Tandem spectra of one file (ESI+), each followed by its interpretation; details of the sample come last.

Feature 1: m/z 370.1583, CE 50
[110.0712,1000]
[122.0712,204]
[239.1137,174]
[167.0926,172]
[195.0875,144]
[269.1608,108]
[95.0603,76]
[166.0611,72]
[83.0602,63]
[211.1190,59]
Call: Ion formula probably C14H25N3NaO7+. Estimated probability 0.51. The spectrum may be mixed. Eluted at 9.8 min.
Candidates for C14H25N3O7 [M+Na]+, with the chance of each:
18% Val-Thr-Glu, CC(C)C(N)C(=O)NC(C(=O)NC(CCC(=O)O)C(=O)O)C(C)O
82% none of these
Annotated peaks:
m/z 83.0602 C4H7N2+
m/z 95.0603 C5H7N2+
m/z 110.0712 C5H8N3+
m/z 122.0712 C6H8N3+
m/z 166.0611 C7H8N3O2+

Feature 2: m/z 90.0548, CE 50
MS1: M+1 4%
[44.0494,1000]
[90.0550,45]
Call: The ion is C3H8NO2+. This scan alone may not settle the call. Estimated probability 0.98. Eluted at 9.7 min.
Candidates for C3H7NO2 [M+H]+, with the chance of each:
31% Alanine, CC(N)C(=O)O
69% none of these
Annotated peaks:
m/z 44.0494 C2H6N+ (CH2O2 lost)
m/z 90.0550 C3H8NO2+ precursor

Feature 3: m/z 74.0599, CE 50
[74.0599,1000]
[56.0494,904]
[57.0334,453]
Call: Ion C3H8NO+, likely [M+H]+ of C3H7NO; structure open. Estimated probability 0.89. Eluted at 9.9 min.
Candidates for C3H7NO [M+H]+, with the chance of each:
39% Aminoacetone, CC(=O)CN
9% Propanamide, CCC(N)=O
3% 2-aminoprop-2-en-1-ol, C=C(N)CO
49% none of these
Annotated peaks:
m/z 56.0494 C3H6N+ (H2O lost)
m/z 57.0334 C3H5O+ (NH3 lost)
m/z 74.0599 C3H8NO+ precursor

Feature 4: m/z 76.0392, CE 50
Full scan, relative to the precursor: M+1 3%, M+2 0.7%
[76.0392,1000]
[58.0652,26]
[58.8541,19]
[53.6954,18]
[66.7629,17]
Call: Ion formula probably C2H6NO2+. This scan alone may not settle the call. Eluted at 9.8 min.

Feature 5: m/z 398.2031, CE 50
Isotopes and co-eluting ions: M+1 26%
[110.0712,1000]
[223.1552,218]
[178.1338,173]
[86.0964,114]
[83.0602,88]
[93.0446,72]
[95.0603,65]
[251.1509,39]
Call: Tentatively CCC(C)C(NC(=O)C(N)Cc1cnc[nH]1)C(=O)NC(CCC(=O)O)C(=O)O or a related isomer (C17H27N5O6, [M+H]+). Estimated probability 0.52. Eluted at 9.8 min.
Candidates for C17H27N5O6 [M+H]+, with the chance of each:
40% CCC(C)C(NC(=O)C(N)Cc1cnc[nH]1)C(=O)NC(CCC(=O)O)C(=O)O
8% CC(C)CC(NC(=O)C(N)Cc1cnc[nH]1)C(=O)NC(CCC(=O)O)C(=O)O
52% none of these
Annotated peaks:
m/z 83.0602 C4H7N2+
m/z 86.0964 C5H12N+
m/z 93.0446 C5H5N2+
m/z 95.0603 C5H7N2+
m/z 110.0712 C5H8N3+
m/z 178.1338 C10H16N3+
m/z 223.1552 C11H19N4O+

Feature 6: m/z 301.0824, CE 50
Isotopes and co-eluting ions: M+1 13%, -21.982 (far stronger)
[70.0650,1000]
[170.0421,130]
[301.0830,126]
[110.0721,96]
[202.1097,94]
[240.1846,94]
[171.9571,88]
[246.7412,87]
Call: Tentatively Met-Glu, CSCCC(N)C(=O)NC(CCC(=O)O)C(=O)O or a related isomer (C10H18N2O5S, [M+Na]+). Likely class: Carboxylic acids and derivatives. Another ion of the same compound would help confirm this. Estimated probability 0.55. Eluted at 9.7 min.
Annotated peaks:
m/z 70.0650 C4H8N+
m/z 170.0421 C5H9NNaO4+
m/z 301.0830 C10H18N2NaO5S+ precursor

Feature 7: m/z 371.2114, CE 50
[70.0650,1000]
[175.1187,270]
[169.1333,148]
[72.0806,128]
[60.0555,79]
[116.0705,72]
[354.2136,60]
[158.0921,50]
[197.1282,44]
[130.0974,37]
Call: Tentatively CCC(C)C(NC(=O)C(Cc1cnc[nH]1)NC(=O)C(N)C(C)O)C(=O)O or a related isomer (C16H27N5O5, [M+H]+). Likely class: Polypeptides. The selected precursor is its M+1 isotope peak. Estimated probability 0.50. The spectrum may be mixed. Eluted at 9.9 min.

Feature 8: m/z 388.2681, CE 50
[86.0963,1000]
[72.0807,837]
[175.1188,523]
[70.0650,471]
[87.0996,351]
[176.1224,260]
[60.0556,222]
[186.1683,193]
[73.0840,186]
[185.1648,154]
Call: Low-mass fragments fit 86.0963 C5H12N+, 72.0807 C4H10N+, 70.0650 C4H8N+. Possible markers: 86.0963 (leucine or isoleucine immonium), 70.0650 (proline immonium). The spectrum may be mixed. Eluted at 9.9 min.

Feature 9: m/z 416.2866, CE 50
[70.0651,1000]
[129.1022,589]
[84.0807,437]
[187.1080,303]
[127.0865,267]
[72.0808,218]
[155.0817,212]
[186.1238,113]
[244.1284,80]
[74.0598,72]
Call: Ion formula probably C19H38N5O5+. Estimated probability 0.53. The spectrum may be mixed. Eluted at 9.7 min.
Annotated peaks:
m/z 70.0651 C4H8N+
m/z 72.0808 C4H10N+
m/z 74.0598 C3H8NO+
m/z 84.0807 C5H10N+
m/z 127.0865 C6H11N2O+
m/z 129.1022 C6H13N2O+
m/z 155.0817 C7H11N2O2+
m/z 186.1238 C8H16N3O2+
m/z 187.1080 C8H15N2O3+
m/z 244.1284 C10H18N3O4+

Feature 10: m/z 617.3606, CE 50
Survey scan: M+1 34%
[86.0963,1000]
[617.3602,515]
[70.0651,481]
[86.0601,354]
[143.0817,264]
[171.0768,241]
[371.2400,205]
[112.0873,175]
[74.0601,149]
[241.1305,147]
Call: Ion C26H49N8O9+, likely [M+H]+ of C26H48N8O9; structure open. Estimated probability 0.86. Eluted at 9.9 min.
Annotated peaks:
m/z 70.0651 C4H8N+
m/z 74.0601 C3H8NO+
m/z 86.0601 C4H8NO+
m/z 86.0963 C5H12N+
m/z 112.0873 C5H10N3+
m/z 143.0817 C6H11N2O2+
m/z 171.0768 C7H11N2O3+
m/z 241.1305 C12H19NO4+•
m/z 371.2400 C16H31N6O4+
m/z 617.3602 C26H49N8O9+ precursor

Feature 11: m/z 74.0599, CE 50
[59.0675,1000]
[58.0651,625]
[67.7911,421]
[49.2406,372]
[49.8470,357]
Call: The ion is C3H8NO+. This scan alone may not settle the call. Some main peaks are unassigned, so the spectrum may be mixed. Eluted at 9.7 min.

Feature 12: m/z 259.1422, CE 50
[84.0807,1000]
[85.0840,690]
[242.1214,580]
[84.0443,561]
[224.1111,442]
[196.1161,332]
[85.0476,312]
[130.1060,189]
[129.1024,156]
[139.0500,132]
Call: Low-mass fragments fit 139.0500 C6H7N2O2+, 129.1024 C6H13N2O+, 84.0807 C5H10N+, 84.0443 C4H6NO+. Possible markers: 84.0807 (lysine or pipecolate immonium), 84.0443 (glutamate or glutamine fragment). The spectrum may be mixed. Eluted at 9.8 min.

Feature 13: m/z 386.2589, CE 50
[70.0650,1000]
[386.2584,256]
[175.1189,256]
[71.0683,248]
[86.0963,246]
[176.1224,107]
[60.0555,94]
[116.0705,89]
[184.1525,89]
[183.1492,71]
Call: Ion C17H33N6O4+, likely [M+H]+ of C17H32N6O4; structure open. Likely class: Polypeptides. The selected precursor is its M+1 isotope peak. Estimated probability 0.93. Eluted at 9.8 min.

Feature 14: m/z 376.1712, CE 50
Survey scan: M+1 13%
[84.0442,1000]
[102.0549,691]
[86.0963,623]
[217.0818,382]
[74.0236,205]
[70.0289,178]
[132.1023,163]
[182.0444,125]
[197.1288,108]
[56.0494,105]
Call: Tentatively Leu-Glu-Asp, CC(C)CC(N)C(=O)NC(CCC(=O)O)C(=O)NC(CC(=O)O)C(=O)O or a related isomer (C15H25N3O8, [M+H]+). Likely class: Polypeptides. Estimated probability 0.51. Eluted at 9.9 min.
Annotated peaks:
m/z 56.0494 C3H6N+
m/z 70.0289 C3H4NO+
m/z 74.0236 C2H4NO2+
m/z 84.0442 C4H6NO+
m/z 86.0963 C5H12N+
m/z 102.0549 C4H8NO2+
m/z 132.1023 C6H14NO2+
m/z 182.0444 C8H8NO4+
m/z 197.1288 C10H17N2O2+
m/z 217.0818 C8H13N2O5+

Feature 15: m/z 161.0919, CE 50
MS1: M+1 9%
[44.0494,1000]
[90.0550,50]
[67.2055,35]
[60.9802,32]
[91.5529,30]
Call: Ion C6H13N2O3+, likely [M+H]+ of C6H12N2O3; structure open. Likely class: Carboxylic acids and derivatives. Estimated probability 0.83. Eluted at 9.9 min.
Candidates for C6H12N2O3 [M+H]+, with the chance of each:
34% Daminozide, CN(C)NC(=O)CCC(=O)O
66% none of these
Annotated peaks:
m/z 44.0494 C2H6N+
m/z 90.0550 C3H8NO2+ (C3H5NO lost)

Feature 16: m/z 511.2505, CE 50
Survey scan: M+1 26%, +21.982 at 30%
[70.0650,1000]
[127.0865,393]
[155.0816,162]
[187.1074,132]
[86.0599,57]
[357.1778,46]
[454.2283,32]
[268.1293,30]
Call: Tentatively CC(NC(=O)C1CCCN1C(=O)CNC(=O)C1CC(O)CN1C(=O)C1CCCN1C(=O)CN)C(=O)O or a related isomer (C22H34N6O8, [M+H]+). Likely class: Polypeptides. Estimated probability 0.54. Eluted at 9.8 min.
Candidates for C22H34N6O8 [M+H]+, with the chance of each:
54% CC(NC(=O)C1CCCN1C(=O)CNC(=O)C1CC(O)CN1C(=O)C1CCCN1C(=O)CN)C(=O)O
46% none of these
Annotated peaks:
m/z 70.0650 C4H8N+
m/z 86.0599 C4H8NO+
m/z 127.0865 C6H11N2O+
m/z 155.0816 C7H11N2O2+
m/z 187.1074 C8H15N2O3+

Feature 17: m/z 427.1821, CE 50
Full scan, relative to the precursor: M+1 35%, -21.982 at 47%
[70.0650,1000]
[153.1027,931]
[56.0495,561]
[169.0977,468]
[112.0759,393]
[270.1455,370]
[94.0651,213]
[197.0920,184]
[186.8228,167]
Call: Low-mass fragments fit 112.0759 C6H10NO+, 94.0651 C6H8N+, 70.0650 C4H8N+, 56.0495 C3H6N+. Possible markers: 70.0650 (proline immonium). Eluted at 9.9 min.

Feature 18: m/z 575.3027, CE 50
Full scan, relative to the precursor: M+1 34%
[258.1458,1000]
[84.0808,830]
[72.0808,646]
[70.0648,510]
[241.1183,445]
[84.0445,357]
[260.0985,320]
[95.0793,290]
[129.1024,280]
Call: Ion formula probably C24H43N6O10+. Estimated probability 0.68. Eluted at 9.8 min.
Annotated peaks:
m/z 70.0648 C4H8N+
m/z 72.0808 C4H10N+
m/z 84.0445 C4H6NO+
m/z 84.0808 C5H10N+
m/z 129.1024 C6H13N2O+
m/z 241.1183 C11H17N2O4+
m/z 260.0985 C8H14N5O5+

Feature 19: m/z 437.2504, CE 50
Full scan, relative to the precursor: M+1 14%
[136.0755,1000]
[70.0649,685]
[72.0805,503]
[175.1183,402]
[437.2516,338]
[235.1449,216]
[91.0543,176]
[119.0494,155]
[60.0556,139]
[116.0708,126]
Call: Tentatively Tyr-Val-Arg, CC(C)C(NC(=O)C(N)Cc1ccc(O)cc1)C(=O)NC(CCCN=C(N)N)C(=O)O or a related isomer (C20H32N6O5, [M+H]+). Likely class: Polypeptides. Estimated probability 0.51. Eluted at 9.9 min.
Candidates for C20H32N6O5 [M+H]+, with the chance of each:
24% Tyr-Val-Arg, CC(C)C(NC(=O)C(N)Cc1ccc(O)cc1)C(=O)NC(CCCN=C(N)N)C(=O)O
76% none of these
Annotated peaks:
m/z 70.0649 C4H8N+
m/z 72.0805 C4H10N+
m/z 91.0543 C7H7+
m/z 116.0708 C5H10NO2+
m/z 119.0494 C8H7O+
m/z 136.0755 C8H10NO+
m/z 175.1183 C6H15N4O2+
m/z 437.2516 C20H33N6O5+ precursor

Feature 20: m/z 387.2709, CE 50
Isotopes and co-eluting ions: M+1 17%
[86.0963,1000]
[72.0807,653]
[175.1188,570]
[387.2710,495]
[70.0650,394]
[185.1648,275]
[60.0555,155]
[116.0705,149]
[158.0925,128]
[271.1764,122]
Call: Tentatively VIR, CCC(C)C(NC(=O)C(N)C(C)C)C(=O)NC(CCCN=C(N)N)C(=O)O or a related isomer (C17H34N6O4, [M+H]+). Likely class: Polypeptides. Estimated probability 0.52. Eluted at 9.8 min.
Candidates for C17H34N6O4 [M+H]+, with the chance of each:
18% VIR, CCC(C)C(NC(=O)C(N)C(C)C)C(=O)NC(CCCN=C(N)N)C(=O)O
10% valylleucylarginine, CC(C)CC(NC(=O)C(N)C(C)C)C(=O)NC(CCCN=C(N)N)C(=O)O
72% none of these
Annotated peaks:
m/z 70.0650 C4H8N+
m/z 72.0807 C4H10N+
m/z 86.0963 C5H12N+
m/z 116.0705 C5H10NO2+
m/z 158.0925 C6H12N3O2+
m/z 175.1188 C6H15N4O2+
m/z 185.1648 C10H21N2O+
m/z 271.1764 C12H23N4O3+
m/z 387.2710 C17H35N6O4+ precursor

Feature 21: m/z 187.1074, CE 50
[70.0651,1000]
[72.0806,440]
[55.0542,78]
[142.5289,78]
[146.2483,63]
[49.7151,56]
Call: The ion is C8H15N2O3+. Likely class: Carboxylic acids and derivatives. Possibly formed in the source. Estimated probability 1.00. Eluted at 9.7 min.
Annotated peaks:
m/z 55.0542 C4H7+
m/z 70.0651 C4H8N+
m/z 72.0806 C4H10N+

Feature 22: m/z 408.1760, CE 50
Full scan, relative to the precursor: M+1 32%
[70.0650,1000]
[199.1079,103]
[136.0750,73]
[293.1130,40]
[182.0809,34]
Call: Likely Pro-Glu-Tyr, O=C(O)CCC(NC(=O)C1CCCN1)C(=O)NC(Cc1ccc(O)cc1)C(=O)O or a close isomer (C19H25N3O7, [M+H]+). Estimated probability 0.74. Eluted at 9.9 min.
Candidates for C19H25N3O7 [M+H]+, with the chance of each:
74% Pro-Glu-Tyr, O=C(O)CCC(NC(=O)C1CCCN1)C(=O)NC(Cc1ccc(O)cc1)C(=O)O
26% none of these
Annotated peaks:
m/z 70.0650 C4H8N+
m/z 136.0750 C8H10NO+
m/z 199.1079 C9H15N2O3+
m/z 293.1130 C14H17N2O5+

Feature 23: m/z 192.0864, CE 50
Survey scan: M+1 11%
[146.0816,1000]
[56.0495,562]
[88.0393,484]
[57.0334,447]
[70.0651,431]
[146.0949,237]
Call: Ion C7H14NO5+, likely [M+H]+ of C7H13NO5; structure open. Likely class: Carboxylic acids and derivatives. Estimated probability 0.87. Eluted at 9.8 min.
Candidates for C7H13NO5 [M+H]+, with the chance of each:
24% CC(NC(C(=O)O)C(C)O)C(=O)O
8% CC(CO)NC(CC(=O)O)C(=O)O
68% none of these
Annotated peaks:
m/z 56.0495 C3H6N+
m/z 57.0334 C3H5O+
m/z 70.0651 C4H8N+
m/z 88.0393 C3H6NO2+
m/z 146.0816 C6H12NO3+ (CH2O2 lost)

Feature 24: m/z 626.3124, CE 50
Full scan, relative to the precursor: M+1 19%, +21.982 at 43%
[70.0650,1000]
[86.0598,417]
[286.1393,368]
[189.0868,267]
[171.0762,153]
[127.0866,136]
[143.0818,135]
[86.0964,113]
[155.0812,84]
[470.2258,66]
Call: Ion C27H44N7O10+, likely [M+H]+ of C27H43N7O10; structure open. Likely class: Polypeptides. Estimated probability 0.85. Eluted at 9.8 min.
Annotated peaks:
m/z 70.0650 C4H8N+
m/z 86.0598 C4H8NO+
m/z 86.0964 C5H12N+
m/z 127.0866 C6H11N2O+
m/z 143.0818 C6H11N2O2+
m/z 155.0812 C7H11N2O2+
m/z 171.0762 C7H11N2O3+
m/z 189.0868 C7H13N2O4+
m/z 286.1393 C12H20N3O5+

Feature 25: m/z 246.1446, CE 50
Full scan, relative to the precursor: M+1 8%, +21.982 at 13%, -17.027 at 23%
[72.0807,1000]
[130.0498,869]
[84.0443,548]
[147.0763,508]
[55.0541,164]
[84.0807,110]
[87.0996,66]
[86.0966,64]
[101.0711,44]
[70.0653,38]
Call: Tentatively H-Val-Gln-OH, CC(C)C(N)C(=O)NC(CCC(N)=O)C(=O)O or a related isomer (C10H19N3O4, [M+H]+). Likely class: Carboxylic acids and derivatives. Estimated probability 0.62. Eluted at 9.8 min.
Candidates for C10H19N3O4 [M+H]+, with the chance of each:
62% H-Val-Gln-OH, CC(C)C(N)C(=O)NC(CCC(N)=O)C(=O)O
38% none of these
Annotated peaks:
m/z 55.0541 C4H7+
m/z 72.0807 C4H10N+
m/z 84.0443 C4H6NO+
m/z 84.0807 C5H10N+
m/z 86.0966 C5H12N+
m/z 101.0711 C4H9N2O+
m/z 130.0498 C5H8NO3+
m/z 147.0763 C5H11N2O3+ (C5H9NO lost)

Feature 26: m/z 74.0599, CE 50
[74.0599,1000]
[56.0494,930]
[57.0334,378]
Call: Ion C3H8NO+, likely [M+H]+ of C3H7NO; structure open. Estimated probability 0.89. Eluted at 9.8 min.
Candidates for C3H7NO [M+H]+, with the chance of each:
39% Aminoacetone, CC(=O)CN
9% Propanamide, CCC(N)=O
3% 2-aminoprop-2-en-1-ol, C=C(N)CO
49% none of these
Annotated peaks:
m/z 56.0494 C3H6N+ (H2O lost)
m/z 57.0334 C3H5O+ (NH3 lost)
m/z 74.0599 C3H8NO+ precursor

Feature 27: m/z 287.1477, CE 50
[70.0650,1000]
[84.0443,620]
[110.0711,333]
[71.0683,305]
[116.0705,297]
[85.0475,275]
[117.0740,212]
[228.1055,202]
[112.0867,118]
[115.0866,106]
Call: Low-mass fragments fit 116.0705 C5H10NO2+, 115.0866 C5H11N2O+, 112.0867 C5H10N3+, 110.0711 C5H8N3+, 84.0443 C4H6NO+, 70.0650 C4H8N+. Possible markers: 110.0711 (histidine immonium), 84.0443 (glutamate or glutamine fragment), 70.0650 (proline immonium). The spectrum may be mixed. Eluted at 9.9 min.

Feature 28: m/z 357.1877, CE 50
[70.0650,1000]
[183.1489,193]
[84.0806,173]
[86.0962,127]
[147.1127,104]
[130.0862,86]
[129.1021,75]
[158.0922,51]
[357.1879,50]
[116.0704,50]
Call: Ion formula probably C14H25N6O5+. Estimated probability 0.69. The spectrum may be mixed. Eluted at 9.8 min.
Candidates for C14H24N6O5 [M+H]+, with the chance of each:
25% PyroGlu-Ala-Arg, CC(NC(=O)C1CCC(=O)N1)C(=O)NC(CCCN=C(N)N)C(=O)O
75% none of these
Annotated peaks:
m/z 70.0650 C4H8N+
m/z 84.0806 C5H10N+
m/z 86.0962 C5H12N+
m/z 116.0704 C5H10NO2+
m/z 129.1021 C6H13N2O+
m/z 130.0862 C6H12NO2+
m/z 147.1127 C6H15N2O2+
m/z 158.0922 C6H12N3O2+
m/z 183.1489 C10H19N2O+
m/z 357.1879 C14H25N6O5+ precursor

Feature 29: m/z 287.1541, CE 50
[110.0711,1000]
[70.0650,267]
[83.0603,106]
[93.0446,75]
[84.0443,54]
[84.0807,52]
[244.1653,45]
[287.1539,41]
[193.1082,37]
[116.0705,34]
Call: Ion C11H20N5O4+, likely [M+H]+ of C11H19N5O4; structure open. Likely class: Carboxylic acids and derivatives. The selected precursor is its M+1 isotope peak. Estimated probability 0.85. The spectrum may be mixed. Eluted at 9.8 min.

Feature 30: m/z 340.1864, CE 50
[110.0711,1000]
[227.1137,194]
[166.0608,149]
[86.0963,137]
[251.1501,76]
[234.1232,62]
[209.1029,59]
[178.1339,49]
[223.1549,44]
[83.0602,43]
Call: Formula candidates: C16H26N3O5+, score 0.61. If right, neutral C16H25N3O5, [M+H]+. Assuming C16H26N3O5+: main product ions: 234.1232 C12H16N3O2+, 178.1339 C10H16N3+, 166.0608 C7H8N3O2+, 110.0711 C5H8N3+, 86.0963 C5H12N+, 83.0602 C4H7N2+. The spectrum may be mixed. Eluted at 9.8 min.

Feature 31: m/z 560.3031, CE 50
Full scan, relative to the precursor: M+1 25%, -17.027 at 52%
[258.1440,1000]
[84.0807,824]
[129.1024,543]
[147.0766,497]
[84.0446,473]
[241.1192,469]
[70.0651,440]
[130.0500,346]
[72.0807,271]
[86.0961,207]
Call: Ion formula probably C23H42N7O9+. Estimated probability 0.65. Eluted at 9.8 min.
Annotated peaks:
m/z 70.0651 C4H8N+
m/z 72.0807 C4H10N+
m/z 84.0446 C4H6NO+
m/z 84.0807 C5H10N+
m/z 86.0961 C5H12N+
m/z 129.1024 C6H13N2O+
m/z 130.0500 C5H8NO3+
m/z 147.0766 C5H11N2O3+
m/z 241.1192 C12H13N6+
m/z 258.1440 C11H20N3O4+

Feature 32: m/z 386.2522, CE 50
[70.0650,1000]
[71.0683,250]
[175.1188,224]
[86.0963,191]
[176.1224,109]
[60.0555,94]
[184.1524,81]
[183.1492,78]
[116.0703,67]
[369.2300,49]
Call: Low-mass fragments fit 116.0703 C5H10NO2+, 86.0963 C5H12N+, 70.0650 C4H8N+. Possible markers: 86.0963 (leucine or isoleucine immonium), 70.0650 (proline immonium). Eluted at 9.9 min.

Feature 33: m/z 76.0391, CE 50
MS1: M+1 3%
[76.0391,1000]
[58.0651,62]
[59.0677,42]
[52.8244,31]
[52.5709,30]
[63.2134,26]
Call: Ion formula probably C2H6NO2+. Eluted at 9.9 min.

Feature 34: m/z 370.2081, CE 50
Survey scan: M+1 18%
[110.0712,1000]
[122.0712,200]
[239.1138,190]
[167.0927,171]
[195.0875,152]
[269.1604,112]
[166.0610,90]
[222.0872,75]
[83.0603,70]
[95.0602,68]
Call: Tentatively CCC(C)C(NC(=O)C(Cc1cnc[nH]1)NC(=O)C(N)C(C)O)C(=O)O or a related isomer (C16H27N5O5, [M+H]+). Estimated probability 0.51. Eluted at 9.8 min.
Annotated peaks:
m/z 83.0603 C4H7N2+
m/z 95.0602 C5H7N2+
m/z 110.0712 C5H8N3+
m/z 122.0712 C6H8N3+
m/z 166.0610 C7H8N3O2+
m/z 167.0927 C7H11N4O+
m/z 195.0875 C8H11N4O2+
m/z 222.0872 C10H12N3O3+
m/z 239.1138 C10H15N4O3+
m/z 269.1604 C12H21N4O3+

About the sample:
Acquired on: Thermo Orbitrap Exploris 240
Run type: pooled QC
Sample: material: Bacterial cells
Title: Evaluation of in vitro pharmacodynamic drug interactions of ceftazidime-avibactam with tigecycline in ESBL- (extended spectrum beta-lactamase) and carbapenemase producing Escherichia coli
